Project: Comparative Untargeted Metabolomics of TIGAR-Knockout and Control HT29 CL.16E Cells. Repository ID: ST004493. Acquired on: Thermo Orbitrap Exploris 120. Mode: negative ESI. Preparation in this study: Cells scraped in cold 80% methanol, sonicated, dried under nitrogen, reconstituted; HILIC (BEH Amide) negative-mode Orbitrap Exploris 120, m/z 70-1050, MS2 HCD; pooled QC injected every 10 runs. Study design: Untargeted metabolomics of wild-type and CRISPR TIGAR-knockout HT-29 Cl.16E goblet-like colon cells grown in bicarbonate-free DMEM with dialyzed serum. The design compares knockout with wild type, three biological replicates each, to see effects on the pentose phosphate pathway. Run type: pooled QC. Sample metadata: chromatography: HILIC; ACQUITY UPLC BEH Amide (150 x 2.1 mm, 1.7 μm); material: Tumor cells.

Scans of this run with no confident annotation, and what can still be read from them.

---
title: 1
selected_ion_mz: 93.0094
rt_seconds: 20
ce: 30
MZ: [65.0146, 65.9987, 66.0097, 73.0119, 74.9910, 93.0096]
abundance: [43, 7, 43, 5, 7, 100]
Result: Peaks explained: 65.9987 C3NO-, 65.0146 C3HN2-. Likely formula C4H2N2O ([M-H]-, ion C4HN2O-). The spectrum may be mixed.

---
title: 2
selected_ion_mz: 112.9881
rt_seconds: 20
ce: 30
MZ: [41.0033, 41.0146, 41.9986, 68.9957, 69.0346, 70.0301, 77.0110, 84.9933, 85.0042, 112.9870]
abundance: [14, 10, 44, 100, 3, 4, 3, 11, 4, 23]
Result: Likely formula C4H2O4 ([M-H]-, ion C4HO4-). The spectrum may be mixed.

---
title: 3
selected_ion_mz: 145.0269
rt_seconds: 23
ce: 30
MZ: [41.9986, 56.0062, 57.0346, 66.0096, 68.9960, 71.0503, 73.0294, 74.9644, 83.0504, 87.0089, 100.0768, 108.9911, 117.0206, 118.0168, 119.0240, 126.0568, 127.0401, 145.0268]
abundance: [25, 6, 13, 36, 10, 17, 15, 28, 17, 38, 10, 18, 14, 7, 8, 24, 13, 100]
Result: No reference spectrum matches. Formula: undetermined. Fragments with one fitting formula: 87.0089 C3H3O3-, 73.0294 C3H5O2-, 57.0346 C3H5O-. The spectrum may be mixed.

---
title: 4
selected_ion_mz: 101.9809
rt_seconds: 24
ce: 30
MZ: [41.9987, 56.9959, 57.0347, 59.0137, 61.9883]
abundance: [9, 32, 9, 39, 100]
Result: Likely salt cluster ion: HNO4Na-.

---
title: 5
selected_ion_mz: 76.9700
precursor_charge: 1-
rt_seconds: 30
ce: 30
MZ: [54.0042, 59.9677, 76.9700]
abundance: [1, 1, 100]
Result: Tentative composition CHO2S-. This ion alone may not settle the call.

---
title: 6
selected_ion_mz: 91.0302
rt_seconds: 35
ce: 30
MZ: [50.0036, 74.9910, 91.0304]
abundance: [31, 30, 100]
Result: Tentative composition C5H3N2-.

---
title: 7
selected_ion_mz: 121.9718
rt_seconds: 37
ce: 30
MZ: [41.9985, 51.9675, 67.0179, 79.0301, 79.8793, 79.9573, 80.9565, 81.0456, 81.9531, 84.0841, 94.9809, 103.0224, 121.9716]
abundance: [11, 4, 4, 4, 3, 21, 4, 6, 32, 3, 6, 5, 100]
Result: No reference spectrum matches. Formula: undetermined.

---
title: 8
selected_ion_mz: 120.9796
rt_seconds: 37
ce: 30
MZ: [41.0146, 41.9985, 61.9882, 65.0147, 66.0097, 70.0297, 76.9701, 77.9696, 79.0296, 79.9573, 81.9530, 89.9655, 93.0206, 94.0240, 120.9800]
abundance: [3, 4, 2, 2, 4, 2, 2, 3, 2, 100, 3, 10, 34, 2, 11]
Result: Likely formula C2H3NO3S ([M-H]-, ion C2H2NO3S-). What was isolated is the M+1 isotope of that ion. The spectrum may be mixed.

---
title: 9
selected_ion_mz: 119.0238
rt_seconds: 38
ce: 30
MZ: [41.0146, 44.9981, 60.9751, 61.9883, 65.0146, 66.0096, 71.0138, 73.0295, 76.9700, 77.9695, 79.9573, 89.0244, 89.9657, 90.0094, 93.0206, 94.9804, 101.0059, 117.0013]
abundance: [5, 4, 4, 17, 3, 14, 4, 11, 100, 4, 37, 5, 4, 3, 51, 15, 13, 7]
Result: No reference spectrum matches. Formula: undetermined. Fragments with one fitting formula: 89.0244 C3H5O3-, 73.0295 C3H5O2-. The spectrum may be mixed.

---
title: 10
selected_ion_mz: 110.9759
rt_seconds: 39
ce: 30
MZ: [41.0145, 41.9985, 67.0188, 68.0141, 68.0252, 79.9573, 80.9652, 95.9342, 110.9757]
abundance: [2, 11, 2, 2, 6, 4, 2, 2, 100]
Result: Ion formula CH3O4S-; adduct and structure open. The spectrum may be mixed.

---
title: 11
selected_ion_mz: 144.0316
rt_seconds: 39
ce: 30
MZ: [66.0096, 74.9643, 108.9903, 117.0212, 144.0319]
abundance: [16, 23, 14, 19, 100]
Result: Tentative composition C6H2N5-.

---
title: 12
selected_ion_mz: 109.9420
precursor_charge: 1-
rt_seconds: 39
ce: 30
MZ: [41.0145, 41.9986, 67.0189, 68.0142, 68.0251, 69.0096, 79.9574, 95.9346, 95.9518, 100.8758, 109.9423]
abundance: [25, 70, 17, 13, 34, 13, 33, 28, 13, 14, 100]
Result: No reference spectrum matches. Formula: undetermined.

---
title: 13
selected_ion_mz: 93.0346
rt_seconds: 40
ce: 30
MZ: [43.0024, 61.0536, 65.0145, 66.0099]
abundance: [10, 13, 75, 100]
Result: Tentative composition C6H5O-. May be an in-source fragment. The spectrum may be mixed.

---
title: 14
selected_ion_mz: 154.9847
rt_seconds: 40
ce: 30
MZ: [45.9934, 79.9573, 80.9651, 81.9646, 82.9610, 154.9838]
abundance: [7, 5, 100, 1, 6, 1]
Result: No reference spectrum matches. Formula: undetermined. The spectrum may be mixed.

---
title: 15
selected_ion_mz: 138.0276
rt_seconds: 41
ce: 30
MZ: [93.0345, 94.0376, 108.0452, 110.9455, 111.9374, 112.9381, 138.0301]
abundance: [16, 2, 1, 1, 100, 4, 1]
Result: Tentative composition C7H5O3-. What was isolated is the M+1 isotope of that ion. The spectrum may be mixed.
